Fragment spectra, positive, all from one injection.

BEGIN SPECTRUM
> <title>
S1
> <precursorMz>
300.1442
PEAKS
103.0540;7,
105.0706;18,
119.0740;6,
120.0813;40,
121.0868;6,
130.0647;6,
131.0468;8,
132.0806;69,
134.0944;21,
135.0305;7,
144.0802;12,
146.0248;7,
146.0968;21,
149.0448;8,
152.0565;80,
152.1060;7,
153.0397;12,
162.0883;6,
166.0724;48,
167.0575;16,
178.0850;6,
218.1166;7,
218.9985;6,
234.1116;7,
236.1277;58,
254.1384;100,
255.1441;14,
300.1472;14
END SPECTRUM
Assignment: Ion C14H22NO6+, likely [M+H]+ of C14H21NO6; structure open. Eluted at 0.5 min.
Assigned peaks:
- 103.0540 C8H7+
- 105.0706 C8H9+
- 120.0813 C8H10N+
- 130.0647 C9H8N+
- 132.0806 C9H10N+
- 144.0802 C10H10N+
- 146.0968 C10H12N+
- 149.0448 C5H9O5+
- 152.1060 C9H14NO+
- 153.0397 C4H9O6+
- 167.0575 C8H9NO3+•
- 218.1166 C13H16NO2+ loss of CH6O4
- 234.1116 C13H16NO3+ loss of CH6O3
- 236.1277 C13H18NO3+ loss of CH2O2 + H2O
- 254.1384 C13H20NO4+ loss of CH2O2
- 300.1472 C14H22NO6+ (precursor)
Possible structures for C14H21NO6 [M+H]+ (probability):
- O=C(O)C(Cc1ccccc1)NCC(O)C(O)C(O)CO (30%)
- not listed (70%)

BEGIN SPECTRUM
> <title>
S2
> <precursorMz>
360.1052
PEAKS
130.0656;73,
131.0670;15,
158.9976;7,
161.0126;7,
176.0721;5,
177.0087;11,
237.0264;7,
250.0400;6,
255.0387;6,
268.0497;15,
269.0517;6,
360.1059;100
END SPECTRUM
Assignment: Ion C16H19NNaO7+, likely [M+Na]+ of C16H19NO7; structure open. This ion alone may not settle the call. Eluted at 1.8 min.
Assigned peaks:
- 130.0656 C9H8N+
- 237.0264 C10H7NO6+•
- 360.1059 C16H19NNaO7+ (precursor)

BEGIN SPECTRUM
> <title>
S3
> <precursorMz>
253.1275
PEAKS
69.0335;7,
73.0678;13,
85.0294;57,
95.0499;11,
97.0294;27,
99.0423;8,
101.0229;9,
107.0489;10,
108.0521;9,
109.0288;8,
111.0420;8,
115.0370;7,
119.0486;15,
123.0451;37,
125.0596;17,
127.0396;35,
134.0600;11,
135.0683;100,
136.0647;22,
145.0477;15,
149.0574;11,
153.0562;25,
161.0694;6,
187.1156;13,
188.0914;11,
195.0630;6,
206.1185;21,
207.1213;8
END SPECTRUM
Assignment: Tentative composition C10H21O7+. A better scan would help confirm this. Some main peaks are unassigned, so the spectrum may be mixed. Eluted at 0.4 min.

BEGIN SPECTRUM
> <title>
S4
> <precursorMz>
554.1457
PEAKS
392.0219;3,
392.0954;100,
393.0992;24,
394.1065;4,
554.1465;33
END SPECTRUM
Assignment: Tentative composition C22H29NNaO14+. Eluted at 1.5 min.
Assigned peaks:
- 392.0954 C16H19NNaO9+
- 554.1465 C22H29NNaO14+ (precursor)

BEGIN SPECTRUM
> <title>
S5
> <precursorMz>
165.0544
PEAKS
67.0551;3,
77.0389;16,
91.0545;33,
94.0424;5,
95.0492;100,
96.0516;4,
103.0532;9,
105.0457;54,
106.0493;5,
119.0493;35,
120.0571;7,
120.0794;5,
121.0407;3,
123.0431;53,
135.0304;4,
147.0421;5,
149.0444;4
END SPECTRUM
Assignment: Ion formula C9H9O3+; adduct and structure open. A better scan would help confirm this. Eluted at 0.4 min.
Assigned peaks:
- 77.0389 C6H5+ loss of C3H4O3
- 91.0545 C7H7+ loss of C2H2O3
- 95.0492 C6H7O+ loss of C3H2O2
- 103.0532 C8H7+ loss of CH2O3
- 119.0493 C8H7O+ loss of CH2O2

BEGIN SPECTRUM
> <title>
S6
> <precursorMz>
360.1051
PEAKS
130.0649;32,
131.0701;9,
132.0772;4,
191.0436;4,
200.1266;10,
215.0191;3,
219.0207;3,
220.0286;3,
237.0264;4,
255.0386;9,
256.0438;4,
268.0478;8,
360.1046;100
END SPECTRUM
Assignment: Tentative composition C16H19NNaO7+. This ion alone may not settle the call. Eluted at 1.2 min.
Assigned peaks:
- 130.0649 C9H8N+
- 215.0191 C8H7O7+
- 237.0264 C10H7NO6+•
- 255.0386 C10H9NO7+•
- 360.1046 C16H19NNaO7+ (precursor)

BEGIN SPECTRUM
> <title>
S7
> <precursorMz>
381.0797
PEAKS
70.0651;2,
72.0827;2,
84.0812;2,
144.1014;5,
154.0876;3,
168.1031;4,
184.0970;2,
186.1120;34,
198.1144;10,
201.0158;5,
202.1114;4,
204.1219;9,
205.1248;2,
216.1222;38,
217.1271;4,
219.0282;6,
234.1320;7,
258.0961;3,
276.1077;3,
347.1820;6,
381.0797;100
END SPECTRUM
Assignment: Tentative composition C15H18NaO10+. A better scan would help confirm this. Eluted at 0.2 min.

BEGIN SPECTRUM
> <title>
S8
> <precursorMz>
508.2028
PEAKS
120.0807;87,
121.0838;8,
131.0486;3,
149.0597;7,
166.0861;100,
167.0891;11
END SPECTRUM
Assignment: Tentative composition C21H34NO13+. This ion alone may not settle the call. Eluted at 0.5 min.
Assigned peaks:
- 120.0807 C8H10N+
- 149.0597 C9H9O2+
- 166.0861 C9H12NO2+

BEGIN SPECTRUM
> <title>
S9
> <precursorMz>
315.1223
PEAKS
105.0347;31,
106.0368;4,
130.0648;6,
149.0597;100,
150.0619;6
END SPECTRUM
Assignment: Likely Diethylene glycol dibenzoate, O=C(OCCOCCOC(=O)c1ccccc1)c1ccccc1 (C18H18O5, [M+H]+). A better scan would help confirm this. Eluted at 1.6 min.
Assigned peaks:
- 149.0597 C9H9O2+ (*CCOC(=O)c1ccccc1)
Possible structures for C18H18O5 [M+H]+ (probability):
- Diethylene glycol dibenzoate, O=C(OCCOCCOC(=O)c1ccccc1)c1ccccc1 (77%)
- not listed (23%)

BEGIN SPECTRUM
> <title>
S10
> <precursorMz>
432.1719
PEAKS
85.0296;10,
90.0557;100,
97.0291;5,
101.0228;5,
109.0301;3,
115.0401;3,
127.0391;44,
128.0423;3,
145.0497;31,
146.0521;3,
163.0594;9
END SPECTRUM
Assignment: Tentative composition C15H30NO13+. This ion alone may not settle the call. Eluted at 0.3 min.
Assigned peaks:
- 90.0557 C3H8NO2+
- 97.0291 C5H5O2+
- 101.0228 C4H5O3+
- 127.0391 C6H7O3+
- 145.0497 C6H9O4+
- 163.0594 C6H11O5+

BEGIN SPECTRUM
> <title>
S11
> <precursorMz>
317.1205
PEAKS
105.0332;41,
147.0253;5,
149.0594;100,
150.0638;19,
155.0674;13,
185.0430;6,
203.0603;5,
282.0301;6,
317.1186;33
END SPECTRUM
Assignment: Precursor loses C6H10O5 to 155.0674. Formula candidates: C12H22NaO8+ (score 0.31, explains 66%). Eluted at 1.7 min.

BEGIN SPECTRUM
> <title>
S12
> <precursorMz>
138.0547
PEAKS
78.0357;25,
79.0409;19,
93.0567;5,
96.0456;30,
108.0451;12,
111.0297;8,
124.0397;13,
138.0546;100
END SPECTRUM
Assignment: Ion formula C7H8NO2+; adduct and structure open. Eluted at 1.2 min.

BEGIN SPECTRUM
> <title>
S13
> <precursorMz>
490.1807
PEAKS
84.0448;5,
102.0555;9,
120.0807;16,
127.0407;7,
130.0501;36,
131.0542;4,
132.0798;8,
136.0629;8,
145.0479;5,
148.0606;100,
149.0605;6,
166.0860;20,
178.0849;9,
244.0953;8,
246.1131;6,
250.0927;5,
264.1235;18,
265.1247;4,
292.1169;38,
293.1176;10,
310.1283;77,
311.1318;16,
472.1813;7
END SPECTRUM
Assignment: Small ions: 130.0501 C5H8NO3+, 120.0807 C8H10N+, 102.0555 C4H8NO2+, 84.0448 C4H6NO+. Formula candidates: C23H28N3O9+ (score 0.09, explains 86%). Eluted at 0.5 min.

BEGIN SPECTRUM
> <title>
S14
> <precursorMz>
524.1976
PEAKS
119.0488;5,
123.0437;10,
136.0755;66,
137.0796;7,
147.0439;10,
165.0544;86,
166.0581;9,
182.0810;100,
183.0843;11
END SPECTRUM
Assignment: Tentative composition C21H34NO14+. This ion alone may not settle the call. Eluted at 0.3 min.
Assigned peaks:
- 119.0488 C8H7O+
- 123.0437 C7H7O2+
- 136.0755 C8H10NO+
- 147.0439 C9H7O2+
- 165.0544 C9H9O3+
- 182.0810 C9H12NO3+

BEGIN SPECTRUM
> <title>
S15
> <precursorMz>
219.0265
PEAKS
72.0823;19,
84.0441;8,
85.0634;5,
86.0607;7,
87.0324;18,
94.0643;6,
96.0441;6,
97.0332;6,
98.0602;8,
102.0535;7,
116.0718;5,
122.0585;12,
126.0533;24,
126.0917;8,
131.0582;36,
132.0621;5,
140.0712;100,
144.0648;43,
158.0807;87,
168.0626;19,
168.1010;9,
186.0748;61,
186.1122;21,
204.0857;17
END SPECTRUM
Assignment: Small ions: 144.0648 C6H10NO3+, 86.0607 C4H8NO+, 84.0441 C4H6NO+. Eluted at 0.3 min.

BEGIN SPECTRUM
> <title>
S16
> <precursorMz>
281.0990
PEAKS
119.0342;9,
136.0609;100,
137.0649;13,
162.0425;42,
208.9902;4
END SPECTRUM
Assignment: Tentatively 3-hydroxy-2-(7H-purin-6-ylcarbamoylamino)butanoic acid, CC(O)C(NC(=O)Nc1ncnc2nc[nH]c12)C(=O)O (C10H12N6O4, [M+H]+). Eluted at 0.9 min.
Assigned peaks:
- 119.0342 C4H7O4+
- 162.0425 C8H6N2O2+•
Possible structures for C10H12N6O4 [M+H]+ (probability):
- 3-hydroxy-2-(7H-purin-6-ylcarbamoylamino)butanoic acid, CC(O)C(NC(=O)Nc1ncnc2nc[nH]c12)C(=O)O (65%)
- not listed (35%)

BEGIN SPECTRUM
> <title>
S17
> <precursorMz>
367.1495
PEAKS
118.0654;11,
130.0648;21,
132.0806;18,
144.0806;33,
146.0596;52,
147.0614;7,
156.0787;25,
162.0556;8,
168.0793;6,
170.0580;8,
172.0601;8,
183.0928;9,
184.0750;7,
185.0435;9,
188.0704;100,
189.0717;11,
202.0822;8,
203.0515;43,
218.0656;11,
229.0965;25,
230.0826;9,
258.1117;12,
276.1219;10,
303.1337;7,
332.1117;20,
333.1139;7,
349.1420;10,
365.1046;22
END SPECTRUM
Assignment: Tentatively 1-beta-D-Glucopyranosyl-L-tryptophan, NC(Cc1cn(C2OC(CO)C(O)C(O)C2O)c2ccccc12)C(=O)O (C17H22N2O7, [M+H]+). Class: Nucleoside and nucleotide analogues. Eluted at 0.8 min.
Assigned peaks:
- 118.0654 C8H8N+
- 130.0648 C9H8N+
- 132.0806 C9H10N+
- 144.0806 C10H10N+
- 146.0596 C9H8NO+
- 162.0556 C9H8NO2+
- 172.0601 C7H10NO4+
- 184.0750 C12H10NO+
- 185.0435 C8H9O5+
- 188.0704 C11H10NO2+
- 218.0656 C8H12NO6+
- 229.0965 C13H13N2O2+
- 258.1117 C15H16NO3+
- 276.1219 C15H18NO4+ loss of C2H5NO3
- 303.1337 C16H19N2O4+ loss of CH2O2 + H2O
- 332.1117 C17H18NO6+ loss of H2O + NH3
Possible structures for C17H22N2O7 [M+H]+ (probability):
- 1-beta-D-Glucopyranosyl-L-tryptophan, NC(Cc1cn(C2OC(CO)C(O)C(O)C2O)c2ccccc12)C(=O)O (69%)
- Tryptophan 2-C-mannoside, NC(Cc1c(C2OC(CO)C(O)C(O)C2O)[nH]c2ccccc12)C(=O)O (9%)
- not listed (22%)

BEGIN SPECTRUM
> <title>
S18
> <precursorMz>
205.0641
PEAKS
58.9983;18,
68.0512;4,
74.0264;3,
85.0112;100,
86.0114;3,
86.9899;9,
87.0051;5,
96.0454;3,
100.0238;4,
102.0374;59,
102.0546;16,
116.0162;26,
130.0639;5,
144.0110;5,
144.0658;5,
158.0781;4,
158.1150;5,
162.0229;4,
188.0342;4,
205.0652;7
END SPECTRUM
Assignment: Ion C7H13N2O3S+, likely [M+H]+ of C7H12N2O3S; structure open. Class: Carboxylic acids and derivatives. Eluted at 0.4 min.
Assigned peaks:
- 85.0112 C4H5S+
- 86.9899 C3H3OS+
- 102.0374 C4H8NS+
- 102.0546 C4H8NO2+
- 116.0162 C4H6NOS+ loss of C3H7NO2
- 144.0110 C5H6NO2S+ loss of C2H7NO
- 144.0658 C6H10NO3+ loss of CH3NS
- 205.0652 C7H13N2O3S+ (precursor)
Possible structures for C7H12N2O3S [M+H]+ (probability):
- 2-[(2-methyl-1,3-thiazolidine-4-carbonyl)amino]acetic acid, CC1NC(C(=O)NCC(=O)O)CS1 (24%)
- C=CSCC(N)C(=O)NCC(=O)O (in silico) (4%)
- not listed (72%)

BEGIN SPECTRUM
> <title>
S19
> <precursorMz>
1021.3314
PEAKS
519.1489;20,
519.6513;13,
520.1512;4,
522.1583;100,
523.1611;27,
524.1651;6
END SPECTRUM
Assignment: Tentative composition C44H58N2NaO24+. This ion alone may not settle the call. Some main peaks are unassigned, so the spectrum may be mixed. Eluted at 2.0 min.

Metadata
Source given for the study: food metagenome
Acquired on: maXis
Preparation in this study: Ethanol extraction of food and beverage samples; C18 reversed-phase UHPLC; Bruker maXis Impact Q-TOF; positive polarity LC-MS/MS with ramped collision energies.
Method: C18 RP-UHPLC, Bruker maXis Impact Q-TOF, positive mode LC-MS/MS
Material: food and beverage
Extract: ethanol
Study: Global Foodomics dataset 3500
Tags: food
